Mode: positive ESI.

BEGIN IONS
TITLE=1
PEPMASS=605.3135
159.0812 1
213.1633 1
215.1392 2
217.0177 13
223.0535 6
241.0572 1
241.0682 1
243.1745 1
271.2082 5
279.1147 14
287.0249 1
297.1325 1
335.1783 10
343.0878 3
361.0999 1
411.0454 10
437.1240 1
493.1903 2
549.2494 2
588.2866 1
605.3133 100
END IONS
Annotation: Likely Bis (2,4-di-tert-butylphenyl) pentaerythritol diphosphite, CC(C)(C)c1ccc(OP2OCC3(CO2)COP(Oc2ccc(C(C)(C)C)cc2C(C)(C)C)OC3)c(C(C)(C)C)c1 or a close isomer (C33H50O6P2, [M+H]+). Likely class: Benzene and substituted derivatives. (p = 0.81). Eluted at 7.8 min.
Peak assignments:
- m/z 605.3133 precursor
- m/z 493.1903 C25H35O6P2+ (C8H16 lost)
- m/z 343.0878 C15H21O5P2+
- m/z 335.1783 C19H28O3P+
- m/z 279.1147 C15H20O3P+
- m/z 243.1745 C17H23O+
- m/z 217.0177 C8H11O3P2+
- m/z 213.1633 C16H21+
- m/z 159.0812 C11H11O+
Ranked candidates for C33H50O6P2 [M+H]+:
- Bis (2,4-di-tert-butylphenyl) pentaerythritol diphosphite, CC(C)(C)c1ccc(OP2OCC3(CO2)COP(Oc2ccc(C(C)(C)C)cc2C(C)(C)C)OC3)c(C(C)(C)C)c1 0.43
- CC(C)Cc1ccc(OP2OCC3(COP(Oc4ccc(C(C)(C)C)cc4CC(C)C)OC3)CO2)c(C(C)(C)C)c1 0.05
- CC(C)(C)c1cccc(C(C)(C)C)c1OP1OCC2(CO1)COP(Oc1c(C(C)(C)C)cccc1C(C)(C)C)OC2 0.05
- CC(C)Cc1ccc(OP2COC3(CO2)COP(Oc2ccc(C(C)(C)C)cc2CC(C)C)OC3)c(C(C)(C)C)c1 0.04
- not listed 0.43

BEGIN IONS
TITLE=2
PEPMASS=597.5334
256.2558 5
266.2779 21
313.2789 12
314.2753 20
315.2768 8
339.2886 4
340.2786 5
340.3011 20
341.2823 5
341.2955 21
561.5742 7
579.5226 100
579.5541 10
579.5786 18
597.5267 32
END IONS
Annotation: Tentative composition C37H71O5+. The selected precursor is its M+2 isotope peak. Eluted at 8.0 min.

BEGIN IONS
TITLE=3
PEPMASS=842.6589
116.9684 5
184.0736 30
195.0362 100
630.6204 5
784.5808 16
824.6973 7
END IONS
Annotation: Tentatively the lipid PC 40:2 (C48H92NO8P, [M+H]+). A better scan would help confirm this. (p = 0.69). Eluted at 8.6 min.
Peak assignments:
- m/z 784.5808 C44H83NO8P+ (C4H10 lost)
- m/z 630.6204 C42H80NO2+
- m/z 184.0736 C5H15NO4P+

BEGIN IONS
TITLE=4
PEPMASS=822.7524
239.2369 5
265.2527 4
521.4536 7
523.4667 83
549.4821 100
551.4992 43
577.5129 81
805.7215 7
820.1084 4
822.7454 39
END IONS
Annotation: Tentative composition C51H100NO6+. This spectrum alone may not be enough to confirm it. Some main peaks are unassigned, so the spectrum may be mixed. Eluted at 10.3 min.

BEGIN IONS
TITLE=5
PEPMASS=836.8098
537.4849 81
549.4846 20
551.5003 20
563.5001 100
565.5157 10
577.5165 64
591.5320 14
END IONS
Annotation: Tentative composition C53H106NO5+. Some main peaks are unassigned, so the spectrum may be mixed. Eluted at 10.5 min.

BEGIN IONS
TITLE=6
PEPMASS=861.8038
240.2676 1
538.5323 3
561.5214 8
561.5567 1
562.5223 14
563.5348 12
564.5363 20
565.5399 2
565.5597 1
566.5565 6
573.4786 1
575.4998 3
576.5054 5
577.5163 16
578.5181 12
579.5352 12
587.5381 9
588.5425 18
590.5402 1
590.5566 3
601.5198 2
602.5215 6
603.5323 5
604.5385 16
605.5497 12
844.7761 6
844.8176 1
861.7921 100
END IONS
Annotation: Tentative composition C55H106NO5+. The selected precursor is its M+1 isotope peak. (p = 0.81). Eluted at 10.9 min.

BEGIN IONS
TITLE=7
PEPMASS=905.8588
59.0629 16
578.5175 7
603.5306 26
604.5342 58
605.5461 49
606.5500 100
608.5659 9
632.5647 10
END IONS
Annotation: Tentative composition C57H113N2O5+. Another ion of the same compound would help confirm this. Eluted at 11.2 min.

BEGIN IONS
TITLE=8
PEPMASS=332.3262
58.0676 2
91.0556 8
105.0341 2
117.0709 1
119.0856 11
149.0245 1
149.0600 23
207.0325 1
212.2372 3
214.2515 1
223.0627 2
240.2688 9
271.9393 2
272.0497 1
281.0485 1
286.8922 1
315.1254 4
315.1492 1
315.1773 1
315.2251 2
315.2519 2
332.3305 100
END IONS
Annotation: Low-mass fragments fit 119.0856 C9H11+, 117.0709 C9H9+. Eluted at 12.7 min.

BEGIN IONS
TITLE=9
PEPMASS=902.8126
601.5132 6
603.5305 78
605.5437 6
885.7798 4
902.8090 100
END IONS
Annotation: Tentative composition C55H109NNaO6+. Another ion of the same compound would help confirm this. (p = 0.85). Eluted at 15.1 min.
Peak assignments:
- m/z 902.8090 precursor
- m/z 603.5305 C37H72NaO4+

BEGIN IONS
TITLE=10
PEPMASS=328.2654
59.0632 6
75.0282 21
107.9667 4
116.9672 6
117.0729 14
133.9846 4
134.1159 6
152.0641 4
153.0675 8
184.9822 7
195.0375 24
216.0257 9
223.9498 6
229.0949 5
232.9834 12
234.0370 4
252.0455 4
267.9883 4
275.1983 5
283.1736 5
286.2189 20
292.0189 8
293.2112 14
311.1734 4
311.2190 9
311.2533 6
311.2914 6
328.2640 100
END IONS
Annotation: Losses from the precursor: C3H6 to 286.2189. Eluted at 17.4 min.

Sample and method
Species: Homo sapiens
Material: fasted plasma
Method: positive mode QTOF
Clinical group: healthy control
Project: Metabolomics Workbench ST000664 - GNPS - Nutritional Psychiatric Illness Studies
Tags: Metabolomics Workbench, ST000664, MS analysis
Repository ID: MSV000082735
